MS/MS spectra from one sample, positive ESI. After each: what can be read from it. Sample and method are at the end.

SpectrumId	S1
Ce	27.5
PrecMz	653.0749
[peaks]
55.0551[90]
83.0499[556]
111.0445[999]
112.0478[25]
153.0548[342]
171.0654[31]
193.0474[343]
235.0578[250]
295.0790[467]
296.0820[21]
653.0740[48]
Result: Small ions: 153.0548 C8H9O3+, 111.0445 C6H7O2+.

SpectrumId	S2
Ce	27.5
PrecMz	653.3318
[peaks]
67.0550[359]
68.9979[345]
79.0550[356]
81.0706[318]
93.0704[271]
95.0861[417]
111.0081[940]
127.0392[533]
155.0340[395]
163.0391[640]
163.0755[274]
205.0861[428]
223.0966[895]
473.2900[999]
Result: Candidate ion formulas, none certain: C37H49O10+ (score 0.52, explains 78%). Top candidate: [M+H]+ of C37H48O10. Assuming C37H49O10+: fragments: 473.2900 C28H41O6+, 223.0966 C12H15O4+, 205.0861 C12H13O3+, 163.0755 C10H11O2+, 163.0391 C9H7O3+, 155.0340 C7H7O4+, 127.0392 C6H7O3+, 111.0081 C5H3O3+, 95.0861 C7H11+, 93.0704 C7H9+, 81.0706 C6H9+, 79.0550 C6H7+, 68.9979 C3HO2+, 67.0550 C5H7+.

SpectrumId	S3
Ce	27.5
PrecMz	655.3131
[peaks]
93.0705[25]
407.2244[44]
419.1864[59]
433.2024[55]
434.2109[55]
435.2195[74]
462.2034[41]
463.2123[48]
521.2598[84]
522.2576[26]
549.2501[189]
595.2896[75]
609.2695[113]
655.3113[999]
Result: C37H43N4O7+; most likely C37H42N4O7 as [M+H]+. No structure assigned. Class: Tetrapyrroles and derivatives. (p = 0.89).
Fragment ions: 93.0705: C7H9+ | 407.2244: C27H27N4+ | 435.2195: C28H27N4O+ | 462.2034: C26H28N3O5+ | 549.2501: C33H33N4O4+ | 655.3113: C37H43N4O7+ (precursor)

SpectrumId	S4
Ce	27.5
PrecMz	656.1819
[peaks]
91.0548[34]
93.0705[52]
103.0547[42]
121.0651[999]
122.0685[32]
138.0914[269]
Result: Candidate ion formulas, none certain: C28H34NO17+ (score 0.84, explains 93%). Top candidate: [M+NH4]+ of C28H30O17. Assuming C28H34NO17+: assigned ions: 121.0651 C8H9O+, 103.0547 C8H7+, 93.0705 C7H9+.

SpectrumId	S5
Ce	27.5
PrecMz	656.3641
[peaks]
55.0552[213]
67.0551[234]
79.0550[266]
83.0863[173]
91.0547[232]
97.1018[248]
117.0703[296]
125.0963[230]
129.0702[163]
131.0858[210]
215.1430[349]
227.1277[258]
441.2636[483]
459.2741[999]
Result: C33H54NO12+; most likely C33H50O12 as [M+NH4]+. No structure assigned. (p = 0.81).
Fragment ions: 55.0552: C4H7+ | 67.0551: C5H7+ | 79.0550: C6H7+ | 83.0863: C6H11+ | 91.0547: C7H7+ | 97.1018: C7H13+ | 117.0703: C9H9+ | 125.0963: C8H13O+ | 129.0702: C10H9+ | 131.0858: C10H11+ | 215.1430: C15H19O+ | 227.1277: C12H19O4+ | 459.2741: C27H39O6+

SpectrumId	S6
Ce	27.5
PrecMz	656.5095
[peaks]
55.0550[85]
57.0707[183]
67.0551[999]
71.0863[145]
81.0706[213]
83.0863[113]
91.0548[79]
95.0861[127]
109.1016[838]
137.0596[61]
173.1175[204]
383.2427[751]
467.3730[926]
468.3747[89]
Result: C37H70NO8+; most likely C37H66O8 as [M+NH4]+. No structure assigned. Class: Glycerolipids. (p = 0.92).
Fragment ions: 55.0550: C4H7+ | 57.0707: C4H9+ | 67.0551: C5H7+ | 71.0863: C5H11+ | 81.0706: C6H9+ | 83.0863: C6H11+ | 91.0548: C7H7+ | 95.0861: C7H11+ | 109.1016: C8H13+ | 137.0596: C8H9O2+ | 173.1175: C9H17O3+ | 383.2427: C21H35O6+ | 467.3730: C28H51O5+

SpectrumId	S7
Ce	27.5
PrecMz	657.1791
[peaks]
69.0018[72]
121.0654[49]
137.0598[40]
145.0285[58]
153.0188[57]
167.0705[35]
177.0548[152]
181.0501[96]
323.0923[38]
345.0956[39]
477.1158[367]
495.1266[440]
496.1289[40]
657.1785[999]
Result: C30H34NaO15+; most likely C30H34O15 as [M+Na]+. No structure assigned. (p = 0.81).
Fragment ions: 121.0654: C8H9O+ | 137.0598: C8H9O2+ | 145.0285: C9H5O2+ | 153.0188: C7H5O4+ | 167.0705: C9H11O3+ | 177.0548: C10H9O3+ | 181.0501: C9H9O4+ | 323.0923: C19H15O5+ | 345.0956: C16H18NaO7+ | 477.1158: C24H22NaO9+ | 495.1266: C24H24NaO10+ | 657.1785: C30H34NaO15+ (precursor)

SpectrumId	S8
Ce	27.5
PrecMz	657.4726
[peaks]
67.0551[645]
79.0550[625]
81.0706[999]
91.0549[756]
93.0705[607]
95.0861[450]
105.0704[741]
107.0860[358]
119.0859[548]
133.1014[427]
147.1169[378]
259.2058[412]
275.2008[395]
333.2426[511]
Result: Small ions: 147.1169 C11H15+, 133.1014 C10H13+, 119.0859 C9H11+, 107.0860 C8H11+, 105.0704 C8H9+, 95.0861 C7H11+, 93.0705 C7H9+, 91.0549 C7H7+. Possible markers: 91.0549 (benzyl or tropylium).

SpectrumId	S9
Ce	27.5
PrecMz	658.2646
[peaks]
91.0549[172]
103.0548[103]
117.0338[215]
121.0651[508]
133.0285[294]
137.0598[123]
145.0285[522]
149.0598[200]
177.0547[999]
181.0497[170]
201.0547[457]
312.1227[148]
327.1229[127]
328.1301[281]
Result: Candidate ion formulas, none certain: C37H40NO10+ (score 0.56, explains 97%). Assuming C37H40NO10+: fragment formulas: 327.1229 C19H19O5+, 312.1227 C18H18NO4+, 201.0547 C12H9O3+, 181.0497 C9H9O4+, 177.0547 C10H9O3+, 149.0598 C9H9O2+, 145.0285 C9H5O2+, 137.0598 C8H9O2+, 133.0285 C8H5O2+, 121.0651 C8H9O+, 117.0338 C8H5O+, 103.0548 C8H7+, 91.0549 C7H7+.

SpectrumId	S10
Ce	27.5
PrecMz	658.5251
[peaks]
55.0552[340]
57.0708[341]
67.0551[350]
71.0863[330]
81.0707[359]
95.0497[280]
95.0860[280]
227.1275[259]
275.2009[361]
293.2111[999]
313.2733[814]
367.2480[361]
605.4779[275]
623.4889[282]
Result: Tentative composition C37H72NO8+. (p = 0.61).
Fragment ions: 55.0552: C4H7+ | 57.0708: C4H9+ | 67.0551: C5H7+ | 71.0863: C5H11+ | 81.0707: C6H9+ | 95.0497: C6H7O+ | 95.0860: C7H11+ | 227.1275: C12H19O4+ | 275.2009: C18H27O2+ | 293.2111: C18H29O3+ | 313.2733: C19H37O3+ | 605.4779: C37H65O6+ (loss of 2 H2O + NH3) | 623.4889: C37H67O7+ (loss of H2O + NH3)

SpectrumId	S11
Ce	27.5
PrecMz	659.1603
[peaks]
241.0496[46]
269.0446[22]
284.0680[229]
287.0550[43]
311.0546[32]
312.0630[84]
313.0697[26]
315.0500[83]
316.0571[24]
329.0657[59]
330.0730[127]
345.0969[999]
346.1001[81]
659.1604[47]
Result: Tentative composition C31H31O16+. (p = 0.82).
Fragment ions: 241.0496: C14H9O4+ | 284.0680: C16H12O5+• | 287.0550: C15H11O6+ | 315.0500: C16H11O7+ | 329.0657: C17H13O7+ | 330.0730: C17H14O7+• | 345.0969: C18H17O7+ | 659.1604: C31H31O16+ (precursor)

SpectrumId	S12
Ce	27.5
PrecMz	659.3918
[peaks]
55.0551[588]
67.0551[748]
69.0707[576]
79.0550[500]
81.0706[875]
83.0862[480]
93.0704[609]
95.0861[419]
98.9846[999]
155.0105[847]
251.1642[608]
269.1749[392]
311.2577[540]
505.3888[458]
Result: Tentative composition C34H60O10P+. (p = 0.56).
Fragment ions: 55.0551: C4H7+ | 67.0551: C5H7+ | 69.0707: C5H9+ | 79.0550: C6H7+ | 81.0706: C6H9+ | 83.0862: C6H11+ | 93.0704: C7H9+ | 95.0861: C7H11+ | 98.9846: H4O4P+ | 155.0105: C3H8O5P+ | 251.1642: C15H23O3+ | 269.1749: C15H25O4+ | 311.2577: C19H35O3+ | 505.3888: C31H53O5+

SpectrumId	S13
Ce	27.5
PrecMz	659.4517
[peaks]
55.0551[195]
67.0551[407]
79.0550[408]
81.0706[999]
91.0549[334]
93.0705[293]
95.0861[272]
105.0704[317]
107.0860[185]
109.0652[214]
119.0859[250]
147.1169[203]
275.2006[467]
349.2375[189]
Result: Tentative composition C39H63O8+. (p = 0.59).
Fragment ions: 55.0551: C4H7+ | 67.0551: C5H7+ | 79.0550: C6H7+ | 81.0706: C6H9+ | 91.0549: C7H7+ | 93.0705: C7H9+ | 95.0861: C7H11+ | 105.0704: C8H9+ | 107.0860: C8H11+ | 109.0652: C7H9O+ | 119.0859: C9H11+ | 147.1169: C11H15+ | 275.2006: C18H27O2+ | 349.2375: C21H33O4+

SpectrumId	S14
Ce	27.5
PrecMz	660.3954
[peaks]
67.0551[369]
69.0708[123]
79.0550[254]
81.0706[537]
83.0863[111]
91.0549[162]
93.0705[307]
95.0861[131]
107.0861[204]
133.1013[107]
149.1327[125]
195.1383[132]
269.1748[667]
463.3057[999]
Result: C33H58NO12+; most likely C33H54O12 as [M+NH4]+. No structure assigned. (p = 0.81).
Fragment ions: 67.0551: C5H7+ | 69.0708: C5H9+ | 79.0550: C6H7+ | 81.0706: C6H9+ | 83.0863: C6H11+ | 91.0549: C7H7+ | 93.0705: C7H9+ | 95.0861: C7H11+ | 107.0861: C8H11+ | 133.1013: C10H13+ | 149.1327: C11H17+ | 195.1383: C12H19O2+ | 269.1748: C15H25O4+ | 463.3057: C27H43O6+

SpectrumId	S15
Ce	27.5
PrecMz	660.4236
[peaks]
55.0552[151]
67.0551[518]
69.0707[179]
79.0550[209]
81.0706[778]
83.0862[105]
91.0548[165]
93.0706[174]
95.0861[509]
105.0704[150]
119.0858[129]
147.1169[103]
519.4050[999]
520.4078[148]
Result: Tentative composition C34H63NO9P+. (p = 0.52).
Fragment ions: 55.0552: C4H7+ | 67.0551: C5H7+ | 69.0707: C5H9+ | 79.0550: C6H7+ | 81.0706: C6H9+ | 83.0862: C6H11+ | 91.0548: C7H7+ | 93.0706: C7H9+ | 95.0861: C7H11+ | 105.0704: C8H9+ | 119.0858: C9H11+ | 147.1169: C11H15+ | 519.4050: C32H55O5+

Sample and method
Organism listed for the study: Persicaria chinensis
Mass spectrometer: Q Exactive
Dataset: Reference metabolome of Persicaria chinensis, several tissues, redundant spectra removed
